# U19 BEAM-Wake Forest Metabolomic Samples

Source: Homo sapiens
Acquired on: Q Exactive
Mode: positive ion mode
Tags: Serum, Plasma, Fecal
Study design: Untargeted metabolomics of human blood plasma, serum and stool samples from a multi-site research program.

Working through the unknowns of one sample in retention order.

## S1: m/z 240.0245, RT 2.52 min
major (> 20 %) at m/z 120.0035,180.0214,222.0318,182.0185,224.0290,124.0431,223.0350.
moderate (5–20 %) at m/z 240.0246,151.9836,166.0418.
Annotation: No confident formula. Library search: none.

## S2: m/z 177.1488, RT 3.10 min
major (> 20 %) at m/z 59.0496 [C3H7O+].
moderate (5–20 %) at m/z 128.9511,130.0655,149.0237,131.0689,131.9747,133.1018,88.0218.
minor (≤ 5 %) at m/z 146.9617,55.9350.
Annotation: Tentative composition C9H21O3+. Likely class: Organooxygen compounds. Estimated probability 0.85.

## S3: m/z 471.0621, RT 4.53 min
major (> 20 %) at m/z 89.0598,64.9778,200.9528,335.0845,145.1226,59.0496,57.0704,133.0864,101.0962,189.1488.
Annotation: By mass alone: 145.1226 C8H17O2+, 133.0864 C6H13O3+, 101.0962 C6H13O+, 89.0598 C4H9O2+, 59.0496 C3H7O+, 57.0704 C4H9+. Possible markers: 133.0864 (polyethylene glycol unit), 89.0598 (polyethylene glycol unit). No confident formula. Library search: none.

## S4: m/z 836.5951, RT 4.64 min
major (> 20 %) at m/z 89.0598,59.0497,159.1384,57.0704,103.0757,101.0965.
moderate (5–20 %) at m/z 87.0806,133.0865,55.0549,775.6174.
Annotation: By mass alone: 159.1384 C9H19O2+, 133.0865 C6H13O3+, 103.0757 C5H11O2+, 101.0965 C6H13O+, 89.0598 C4H9O2+, 87.0806 C5H11O+, 59.0497 C3H7O+, 57.0704 C4H9+. Possible markers: 133.0865 (polyethylene glycol unit), 89.0598 (polyethylene glycol unit). No confident formula. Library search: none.

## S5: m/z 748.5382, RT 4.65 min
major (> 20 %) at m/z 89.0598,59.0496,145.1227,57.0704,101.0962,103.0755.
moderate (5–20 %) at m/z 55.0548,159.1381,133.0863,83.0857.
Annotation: By mass alone: 159.1381 C9H19O2+, 145.1227 C8H17O2+, 133.0863 C6H13O3+, 103.0755 C5H11O2+, 101.0962 C6H13O+, 89.0598 C4H9O2+, 83.0857 C6H11+, 59.0496 C3H7O+, 57.0704 C4H9+, 55.0548 C4H7+. Possible markers: 133.0863 (polyethylene glycol unit), 89.0598 (polyethylene glycol unit). Formula candidates: C43H74NO9+ (score 0.15, explains 97%). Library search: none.

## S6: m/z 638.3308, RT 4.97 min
major (> 20 %) at m/z 89.0598 [C4H9O2+],59.0496 [C3H7O+],361.2741 [C23H37O3+],155.0107 [C3H8O5P+],133.0863 [C6H13O3+],87.0441 [C4H7O2+],98.9843 [H4O4P+],93.0699 [C7H9+],67.0546 [C5H7+],269.2267 [C20H29+].
Annotation: Tentatively the lipid LPI 20:4 (C29H49O12P, [M+NH4]+). Another ion of the same compound would help confirm this. Estimated probability 0.53.

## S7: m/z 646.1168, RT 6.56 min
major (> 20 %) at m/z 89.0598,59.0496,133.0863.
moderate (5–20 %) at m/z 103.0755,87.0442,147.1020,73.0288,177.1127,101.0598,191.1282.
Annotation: By mass alone: 147.1020 C7H15O3+, 133.0863 C6H13O3+, 103.0755 C5H11O2+, 101.0598 C5H9O2+, 89.0598 C4H9O2+, 87.0442 C4H7O2+, 73.0288 C3H5O2+, 59.0496 C3H7O+. Possible markers: 133.0863 (polyethylene glycol unit), 89.0598 (polyethylene glycol unit). Formula candidates: C25H29NO17P+ (score 0.11, explains 97%). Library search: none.

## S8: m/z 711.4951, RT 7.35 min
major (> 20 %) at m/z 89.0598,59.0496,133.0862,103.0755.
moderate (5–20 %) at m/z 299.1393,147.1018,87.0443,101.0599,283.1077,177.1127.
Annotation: By mass alone: 147.1018 C7H15O3+, 133.0862 C6H13O3+, 103.0755 C5H11O2+, 101.0599 C5H9O2+, 89.0598 C4H9O2+, 87.0443 C4H7O2+, 59.0496 C3H7O+. Possible markers: 133.0862 (polyethylene glycol unit), 89.0598 (polyethylene glycol unit). No confident formula. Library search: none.

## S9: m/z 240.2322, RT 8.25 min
major (> 20 %) at m/z 240.2324 [C15H30NO+ (precursor)],90.9767,198.2221 [C13H28N+ (C2H2O lost)],69.0703 [C5H9+],111.1171 [C8H15+],165.1276,60.0449 [C2H6NO+],97.1014 [C7H13+].
moderate (5–20 %) at m/z 100.1124 [C6H14N+],83.0859 [C6H11+].
Annotation: Composition C15H30NO+; not identified further. Estimated probability 1.00.

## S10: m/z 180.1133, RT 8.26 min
major (> 20 %) at m/z 180.1135 [C9H14N3O+ (precursor)],138.0918 [C8H12NO+ (CH2N2 lost)],116.9721,139.9883,140.0687,162.1278,138.1030 [C7H12N3+ (C2H2O lost)].
moderate (5–20 %) at m/z 140.9915,123.0807 [C8H11O+ (CH3N3 lost)],121.0761 [C7H9N2+ (C2H5NO lost)].
Annotation: Tentative composition C9H14N3O+. The call may need more than this one scan. Estimated probability 0.84.
